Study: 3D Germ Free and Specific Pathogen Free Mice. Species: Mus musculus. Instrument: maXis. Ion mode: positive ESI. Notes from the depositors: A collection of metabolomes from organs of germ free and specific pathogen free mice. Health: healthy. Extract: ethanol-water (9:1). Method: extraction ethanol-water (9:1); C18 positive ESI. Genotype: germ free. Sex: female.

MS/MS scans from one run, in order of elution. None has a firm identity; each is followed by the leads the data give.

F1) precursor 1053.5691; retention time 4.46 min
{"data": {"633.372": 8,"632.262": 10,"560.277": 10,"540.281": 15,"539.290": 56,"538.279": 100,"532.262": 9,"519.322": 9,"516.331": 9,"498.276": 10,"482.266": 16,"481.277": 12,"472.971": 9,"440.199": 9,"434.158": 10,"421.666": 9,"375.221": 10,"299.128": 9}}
Composition C52H90N2NaO14S2+; not identified further. Much of the strong signal is not assigned to this ion.

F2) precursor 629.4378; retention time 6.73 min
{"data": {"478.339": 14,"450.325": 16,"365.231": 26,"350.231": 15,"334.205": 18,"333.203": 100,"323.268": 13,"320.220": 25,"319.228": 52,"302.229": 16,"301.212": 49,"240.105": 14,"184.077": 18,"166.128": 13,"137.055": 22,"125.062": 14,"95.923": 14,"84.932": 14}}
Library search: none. No confident formula.

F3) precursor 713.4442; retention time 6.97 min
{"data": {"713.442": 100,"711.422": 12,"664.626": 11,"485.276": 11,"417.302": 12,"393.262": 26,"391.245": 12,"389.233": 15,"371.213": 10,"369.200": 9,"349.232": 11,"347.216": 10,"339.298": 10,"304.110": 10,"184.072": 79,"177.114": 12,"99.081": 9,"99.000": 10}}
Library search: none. No confident formula. Fragments with one fitting formula: 99.081 C6H11O+.

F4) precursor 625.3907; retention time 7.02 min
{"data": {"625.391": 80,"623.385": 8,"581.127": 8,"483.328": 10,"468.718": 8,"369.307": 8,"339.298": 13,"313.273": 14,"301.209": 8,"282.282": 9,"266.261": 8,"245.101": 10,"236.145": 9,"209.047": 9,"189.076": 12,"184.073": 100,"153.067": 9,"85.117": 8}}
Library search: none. No confident formula.

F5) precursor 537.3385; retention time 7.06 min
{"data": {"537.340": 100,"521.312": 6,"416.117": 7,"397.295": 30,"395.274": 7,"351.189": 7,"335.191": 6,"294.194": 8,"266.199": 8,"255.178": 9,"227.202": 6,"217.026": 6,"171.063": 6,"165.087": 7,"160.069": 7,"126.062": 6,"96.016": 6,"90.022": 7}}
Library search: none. No confident formula.

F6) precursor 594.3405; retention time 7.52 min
{"data": {"454.327": [20, "C22H49NO6P+"],"453.319": [45, "C26H45O6+"],"367.275": 12,"319.221": 16,"315.201": 8,"313.276": [14, "C22H35N+•"],"218.978": 8,"203.035": 7,"202.987": 7,"184.074": [100, "C5H15NO4P+"],"141.058": [10, "C10H7N+•"],"125.000": [13, "C2H6O4P+"],"123.069": 7,"113.061": 12,"109.104": 8,"95.086": [8, "C7H11+"],"86.098": 8,"83.085": [8, "C6H11+"]}}
Tentative composition C28H53NO10P+.

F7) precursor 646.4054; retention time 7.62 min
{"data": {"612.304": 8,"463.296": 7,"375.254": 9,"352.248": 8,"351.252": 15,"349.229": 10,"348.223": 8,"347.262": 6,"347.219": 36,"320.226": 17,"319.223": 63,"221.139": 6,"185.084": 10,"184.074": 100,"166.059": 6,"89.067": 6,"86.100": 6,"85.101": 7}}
Tentative composition C33H61NO9P+. A better scan would help confirm this.

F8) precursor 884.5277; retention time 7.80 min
{"data": {"884.528": [25, "precursor"],"880.567": 6,"870.553": 8,"868.525": 7,"866.504": 7,"862.545": 6,"850.496": 9,"720.309": 5,"537.399": [8, "C28H57O9+"],"439.339": 6,"425.250": [9, "C30H33O2+"],"352.668": 6,"341.308": [12, "C24H39N+•"],"299.159": 5,"184.075": [100, "C12H10NO+"],"155.009": 8,"125.001": 9,"86.100": 9}}
Tentative composition C46H79NO13P+. A better scan would help confirm this.

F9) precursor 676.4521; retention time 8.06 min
{"data": {"535.410": [10, "C29H60O6P+"],"493.420": 10,"377.267": [36, "C23H37O4+"],"355.290": 10,"351.215": [13, "C20H31O5+"],"349.221": 20,"348.299": 10,"348.224": 58,"347.221": [67, "C21H31O4+"],"341.234": 9,"338.197": [9, "C18H28NO5+"],"333.284": 10,"329.206": 21,"321.241": [18, "C20H33O3+"],"185.071": 9,"184.118": 10,"184.074": [100, "C5H15NO4P+"],"151.075": [9, "C9H11O2+"]}}
Tentative composition C35H67NO9P+. A better scan would help confirm this.

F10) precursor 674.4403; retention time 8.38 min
{"data": {"674.447": [19, "precursor"],"520.351": 8,"519.272": [8, "C25H44O9P+"],"509.269": 8,"363.295": 8,"363.251": [9, "C22H35O4+"],"361.234": 8,"358.241": 9,"321.201": 8,"261.874": 8,"195.060": 8,"188.186": 8,"185.080": 12,"184.074": [100, "C5H15NO4P+"],"173.155": 8,"160.923": 8,"144.089": 8,"93.069": [8, "C7H9+"]}}
Tentative composition C35H65NO9P+. Likely class: Glycerophospholipids. A better scan would help confirm this.

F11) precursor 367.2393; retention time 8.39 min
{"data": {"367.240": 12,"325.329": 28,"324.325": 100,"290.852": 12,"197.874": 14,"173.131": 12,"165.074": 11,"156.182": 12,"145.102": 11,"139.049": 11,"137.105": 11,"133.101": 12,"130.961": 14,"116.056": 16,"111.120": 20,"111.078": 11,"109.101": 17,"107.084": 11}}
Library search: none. No confident formula. Fragments with one fitting formula: 133.101 C10H13+, 109.101 C8H13+.

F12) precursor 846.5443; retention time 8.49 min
{"data": {"846.554": [15, "precursor"],"844.603": 9,"844.539": 14,"807.991": 12,"689.494": 14,"538.396": [10, "C27H56NO9+"],"537.398": [27, "C28H57O9+"],"353.256": 9,"341.307": 9,"333.240": 20,"329.181": [9, "C13H29O9+"],"242.848": 9,"217.087": 16,"215.106": [14, "C14H15O2+"],"211.061": [10, "C10H11O5+"],"191.143": [10, "C13H19O+"],"184.073": [100, "C5H15NO4P+"],"178.014": 10}}
Likely formula C44H80NO12P ([M+H]+, ion C44H81NO12P+). A better scan would help confirm this.

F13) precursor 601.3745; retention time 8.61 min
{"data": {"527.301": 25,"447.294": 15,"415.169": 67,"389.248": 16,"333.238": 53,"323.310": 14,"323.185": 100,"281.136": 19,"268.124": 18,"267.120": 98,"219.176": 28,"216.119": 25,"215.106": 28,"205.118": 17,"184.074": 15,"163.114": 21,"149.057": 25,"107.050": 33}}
Tentative composition C35H53O8+. A better scan would help confirm this.

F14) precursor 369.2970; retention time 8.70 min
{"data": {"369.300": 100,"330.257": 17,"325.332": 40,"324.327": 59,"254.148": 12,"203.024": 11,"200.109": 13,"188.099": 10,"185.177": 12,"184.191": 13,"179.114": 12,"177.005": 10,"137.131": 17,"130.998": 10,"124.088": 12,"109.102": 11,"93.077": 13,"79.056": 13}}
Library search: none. No confident formula. Fragments with one fitting formula: 109.102 C8H13+.

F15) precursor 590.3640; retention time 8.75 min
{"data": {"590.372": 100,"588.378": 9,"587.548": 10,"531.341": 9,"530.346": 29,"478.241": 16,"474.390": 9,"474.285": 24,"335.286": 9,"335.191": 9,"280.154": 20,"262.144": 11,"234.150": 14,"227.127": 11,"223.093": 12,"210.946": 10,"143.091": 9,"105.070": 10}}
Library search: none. No confident formula. Losses from the precursor: C2H4O2 to 530.346. Fragments with one fitting formula: 105.070 C8H9+.

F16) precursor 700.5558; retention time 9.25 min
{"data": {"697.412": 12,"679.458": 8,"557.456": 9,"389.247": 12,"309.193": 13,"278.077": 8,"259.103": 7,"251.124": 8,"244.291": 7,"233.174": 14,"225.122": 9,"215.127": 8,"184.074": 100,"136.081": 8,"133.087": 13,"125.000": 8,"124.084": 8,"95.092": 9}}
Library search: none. No confident formula.

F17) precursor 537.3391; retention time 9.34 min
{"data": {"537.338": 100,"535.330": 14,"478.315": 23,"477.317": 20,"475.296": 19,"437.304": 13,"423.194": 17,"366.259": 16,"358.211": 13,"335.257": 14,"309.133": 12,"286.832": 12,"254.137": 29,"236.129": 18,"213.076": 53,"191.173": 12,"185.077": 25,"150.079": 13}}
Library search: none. No confident formula. Losses from the precursor: C2H4O2 to 477.317.

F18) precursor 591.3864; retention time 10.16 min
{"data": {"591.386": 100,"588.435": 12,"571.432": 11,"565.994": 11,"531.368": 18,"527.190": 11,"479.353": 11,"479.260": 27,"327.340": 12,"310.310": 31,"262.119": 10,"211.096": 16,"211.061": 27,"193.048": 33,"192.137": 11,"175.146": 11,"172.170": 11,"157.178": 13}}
Tentative composition C34H55O8+. A better scan would help confirm this.

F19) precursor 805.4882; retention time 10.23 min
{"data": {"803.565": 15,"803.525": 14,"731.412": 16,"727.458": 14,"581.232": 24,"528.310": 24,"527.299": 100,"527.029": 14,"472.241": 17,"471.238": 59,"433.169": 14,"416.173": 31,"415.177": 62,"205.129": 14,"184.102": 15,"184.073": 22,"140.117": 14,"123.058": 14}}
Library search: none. No confident formula. Fragments with one fitting formula: 140.117 C7H14N3+.

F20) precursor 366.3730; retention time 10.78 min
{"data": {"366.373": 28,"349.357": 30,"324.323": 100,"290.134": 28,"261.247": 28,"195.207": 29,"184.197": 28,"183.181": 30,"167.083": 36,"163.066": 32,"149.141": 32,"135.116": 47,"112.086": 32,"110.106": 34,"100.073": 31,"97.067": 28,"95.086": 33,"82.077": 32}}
Tentative composition C24H48NO+. A better scan would help confirm this. Much of the strong signal is not assigned to this ion.

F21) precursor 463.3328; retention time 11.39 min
{"data": {"463.331": [8, "precursor"],"364.216": 3,"363.199": 3,"352.208": 14,"351.208": [32, "C22H27N2O2+"],"350.199": [19, "C22H26N2O2+•"],"349.206": 4,"322.168": 3,"277.114": 4,"253.088": 3,"252.087": 20,"251.083": [100, "C15H11N2O2+"],"240.087": 4,"239.081": [17, "C14H11N2O2+"],"235.084": 6,"224.071": [4, "C14H10NO2+"],"158.964": 3,"90.982": 2}}
[M+H]+ of C30H42N2O2; a weak lead is 1,4-bis(octylamino)anthracene-9,10-dione, CCCCCCCCNc1ccc(NCCCCCCCC)c2c1C(=O)c1ccccc1C2=O or something close to it. Likely class: Anthracenes.
Chance of each structure for C30H42N2O2 [M+H]+: 0.26 1,4-bis(octylamino)anthracene-9,10-dione, CCCCCCCCNc1ccc(NCCCCCCCC)c2c1C(=O)c1ccccc1C2=O; 0.26 1,4-bis(2-ethylhexylamino)anthracene-9,10-dione, CCCCC(CC)CNc1ccc(NCC(CC)CCCC)c2c1C(=O)c1ccccc1C2=O; 0.48 not listed

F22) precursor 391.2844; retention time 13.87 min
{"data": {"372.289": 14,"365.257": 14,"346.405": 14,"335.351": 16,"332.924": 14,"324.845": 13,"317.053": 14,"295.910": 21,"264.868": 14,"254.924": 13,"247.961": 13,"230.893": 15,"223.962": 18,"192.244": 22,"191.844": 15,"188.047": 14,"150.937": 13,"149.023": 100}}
Tentative composition C24H39O4+. Much of the strong signal is not assigned to this ion.
